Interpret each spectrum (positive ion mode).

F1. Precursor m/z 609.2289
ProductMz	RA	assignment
165.0545	15	C9H9O3+
188.0705	11	C11H10NO2+
229.0973	6	C13H13N2O2+
291.1131	8	C18H15N2O2+
309.0869	22	C17H13N2O4+
309.1238	13	C18H17N2O3+
341.1131	14	C18H17N2O5+
343.1273	5
379.1281	16
393.1459	15
411.1551	91	C22H23N2O6+
429.1655	12	C22H25N2O7+
573.2082	100	C28H33N2O11+
591.2118	7
Annotation: C28H37N2O13+; most likely C28H36N2O13 as [M+H]+. No structure assigned. Observed at 3.3 min.

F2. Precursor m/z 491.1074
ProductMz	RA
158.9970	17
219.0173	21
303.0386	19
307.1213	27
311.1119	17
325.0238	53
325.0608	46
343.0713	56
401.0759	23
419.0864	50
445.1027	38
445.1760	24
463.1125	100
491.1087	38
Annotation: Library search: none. Formula candidates: C17H23N4O11S+ 0.17. Neutral losses: CO to 463.1125, CH2O2 to 445.1027. Observed at 3.4 min.

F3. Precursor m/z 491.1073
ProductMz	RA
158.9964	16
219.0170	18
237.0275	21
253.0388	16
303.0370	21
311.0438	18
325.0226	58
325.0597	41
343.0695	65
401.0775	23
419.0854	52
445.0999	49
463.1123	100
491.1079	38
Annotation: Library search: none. No formula scored well. Neutral losses: CO to 463.1123, C6H12O6 to 311.0438. Observed at 3.3 min.

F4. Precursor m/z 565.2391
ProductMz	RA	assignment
160.0754	16	C10H10NO+
265.0979	18	C16H13N2O2+
265.1331	17	C17H17N2O+
297.1236	22	C17H17N2O3+
299.1395	7	C17H19N2O3+
335.1382	14
349.1537	9
353.1497	8	C20H21N2O4+
367.1652	79	C21H23N2O4+
373.2119	12	C21H29N2O4+
385.1754	33	C21H25N2O5+
529.2179	100	C27H33N2O9+
547.2278	57	C27H35N2O10+
565.2438	13	C27H37N2O11+ (precursor)
Annotation: Best ion formula, uncertain: C27H37N2O11+. Observed at 3.4 min.

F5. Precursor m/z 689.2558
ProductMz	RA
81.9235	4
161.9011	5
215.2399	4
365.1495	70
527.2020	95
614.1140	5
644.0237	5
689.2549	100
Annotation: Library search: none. Formula candidates: C33H41N2O14+ 0.16. Neutral losses: C6H10O5 to 527.2020, C12H20O10 to 365.1495. Observed at 3.4 min.

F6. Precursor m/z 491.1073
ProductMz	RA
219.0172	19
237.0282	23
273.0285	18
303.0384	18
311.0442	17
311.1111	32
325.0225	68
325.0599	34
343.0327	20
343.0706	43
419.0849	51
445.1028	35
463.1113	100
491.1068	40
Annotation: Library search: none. No formula scored well. Neutral losses: CH2O2 to 445.1028, C6H12O6 to 311.0442. Observed at 3.3 min.

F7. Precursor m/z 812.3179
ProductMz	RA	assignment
127.0391	3
131.0341	5	C5H7O4+
139.0389	16	C7H7O3+
141.0546	8	C7H9O3+
149.0597	4
155.0341	4
167.0701	6	C9H11O3+
177.0546	14	C10H9O3+
181.0858	13	C10H13O3+
183.0651	30	C9H11O4+
191.0698	4
195.0651	79	C10H11O4+
209.0807	24	C11H13O4+
227.0912	100	C11H15O5+
Annotation: Tentatively COC(=O)C1=COC(OC2OC(COC3CC4C(C(=O)OC)=COC(OC5OC(CO)C(O)C(O)C5O)C4C(C)O3)C(O)C(O)C2O)C2C(C)OC(O)CC12 or a related isomer (C34H50O21, [M+NH4]+). Observed at 3.5 min.
Ranked candidates for C34H50O21 [M+NH4]+: 21% COC(=O)C1=COC(OC2OC(COC3CC4C(C(=O)OC)=COC(OC5OC(CO)C(O)C(O)C5O)C4C(C)O3)C(O)C(O)C2O)C2C(C)OC(O)CC12; 3% COC(=O)C1=COC(OC2OC(CO)C(O)C(O)C2O)C2C(C)OC(OC3C(OC4OC=C(C(=O)OC)C5CC(O)OC(C)C45)OC(CO)C(O)C3O)CC12 (in silico); 76% not listed

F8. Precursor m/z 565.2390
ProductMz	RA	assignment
144.0808	7	C10H10N+
160.0757	13	C10H10NO+
165.0547	11	C9H9O3+
265.0973	17	C16H13N2O2+
265.1335	18	C17H17N2O+
297.1231	23	C17H17N2O3+
299.1390	8	C17H19N2O3+
335.1390	12
349.1546	9
353.1502	8	C20H21N2O4+
367.1650	90	C21H23N2O4+
385.1758	27	C21H25N2O5+
529.2181	100	C27H33N2O9+
547.2288	58	C27H35N2O10+
Annotation: Best ion formula, uncertain: C27H37N2O11+. Observed at 3.3 min.

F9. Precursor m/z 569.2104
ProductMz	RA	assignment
151.0366	5	C6H8NaO3+
188.0705	15	C11H10NO2+
203.0528	7	C6H12NaO6+
205.0468	6	C9H10NaO4+
205.0978	7	C11H13N2O2+
209.0690	8	C11H10N2NaO+
225.0995	6	C12H14N2NaO+
305.0909	5
319.1061	5	C17H16N2NaO3+
337.1155	24	C17H18N2NaO4+
357.1240	8
389.1472	29	C21H22N2NaO4+
537.1849	6	C26H30N2NaO9+
569.2104	100	C27H34N2NaO10+ (precursor)
Annotation: C27H34N2NaO10+; most likely C27H34N2O10 as [M+Na]+. No structure assigned. This scan alone may not settle the call. Observed at 3.3 min.
Ranked candidates for C27H34N2O10 [M+Na]+: 14% C=CC1C(OC2OC(CO)C(O)C(O)C2O)OC=C(C(=O)OC)C1CC1NCCc2c1[nH]c1ccc(O)cc21; 12% C=CC1C(OC2OC(CO)C(O)C(O)C2O)OC(O)C(C(=O)OC)C1CC1=NCCc2c1[nH]c1ccccc21 (in silico); 74% not listed

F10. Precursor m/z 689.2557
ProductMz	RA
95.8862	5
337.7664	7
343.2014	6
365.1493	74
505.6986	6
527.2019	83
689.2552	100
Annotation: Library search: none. Formula candidates: C33H41N2O14+ 0.18. Neutral losses: C6H10O5 to 527.2019, C12H20O10 to 365.1493. Observed at 3.4 min.

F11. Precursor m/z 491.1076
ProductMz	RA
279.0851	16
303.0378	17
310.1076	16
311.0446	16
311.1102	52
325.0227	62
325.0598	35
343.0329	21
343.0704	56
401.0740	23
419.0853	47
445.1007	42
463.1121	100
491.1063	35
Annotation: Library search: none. No formula scored well. Neutral losses: CO to 463.1121, C6H12O6 to 311.0446. Observed at 3.4 min.

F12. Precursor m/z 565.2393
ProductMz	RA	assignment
144.0808	7	C10H10N+
160.0756	13	C10H10NO+
165.0545	8	C9H9O3+
265.0971	18	C16H13N2O2+
265.1333	18	C17H17N2O+
283.1078	7	C16H15N2O3+
297.1230	23	C17H17N2O3+
335.1383	11
349.1542	8
353.1485	8
367.1650	81	C21H23N2O4+
385.1757	24	C21H25N2O5+
529.2178	100	C27H33N2O9+
547.2281	57	C27H35N2O10+
Annotation: Best ion formula, uncertain: C27H37N2O11+. Observed at 3.4 min.

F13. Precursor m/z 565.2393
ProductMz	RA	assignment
144.0808	37	C10H10N+
160.0758	30	C10H10NO+
165.0546	15	C9H9O3+
265.0973	17	C16H13N2O2+
265.1335	28	C17H17N2O+
269.1282	62	C16H17N2O2+
297.1233	27	C17H17N2O3+
335.1385	19
339.1701	19	C20H23N2O3+
353.1495	13	C20H21N2O4+
367.1650	100	C21H23N2O4+
385.1753	29	C21H25N2O5+
529.2178	90	C27H33N2O9+
547.2287	58	C27H35N2O10+
Annotation: Best ion formula, uncertain: C27H37N2O11+. Observed at 3.4 min.

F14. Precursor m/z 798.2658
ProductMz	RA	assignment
151.0389	49	C8H7O3+
193.0492	14	C10H9O4+
211.0600	100	C10H11O5+
229.0705	49	C10H13O6+
Annotation: Tentatively Secologanoside 7-methyl ester, C=CC1C(OC2OC(CO)C(O)C(O)C2O)OC=C(C(=O)O)C1CC(=O)O or a related isomer (C16H22O11, [2M+NH4]+). Another ion of the same compound would help confirm this. Observed at 3.5 min.

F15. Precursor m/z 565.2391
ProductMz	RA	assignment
144.0808	8	C10H10N+
160.0759	13	C10H10NO+
165.0547	9	C9H9O3+
265.0972	17	C16H13N2O2+
265.1334	17	C17H17N2O+
297.1233	24	C17H17N2O3+
299.1393	5	C17H19N2O3+
335.1391	11
349.1542	8
353.1497	7	C20H21N2O4+
367.1651	75	C21H23N2O4+
385.1759	25	C21H25N2O5+
529.2180	100	C27H33N2O9+
547.2286	51	C27H35N2O10+
Annotation: Best ion formula, uncertain: C27H37N2O11+. Observed at 3.3 min.

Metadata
Organism or sample type: Phyla scaberrima
MS platform: Orbitrap Fusion
Study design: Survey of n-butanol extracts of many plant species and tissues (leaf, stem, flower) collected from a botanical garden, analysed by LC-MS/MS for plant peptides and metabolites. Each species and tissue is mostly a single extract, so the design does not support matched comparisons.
Setting: botanical garden, adult live plants
Material: leaf
Dataset: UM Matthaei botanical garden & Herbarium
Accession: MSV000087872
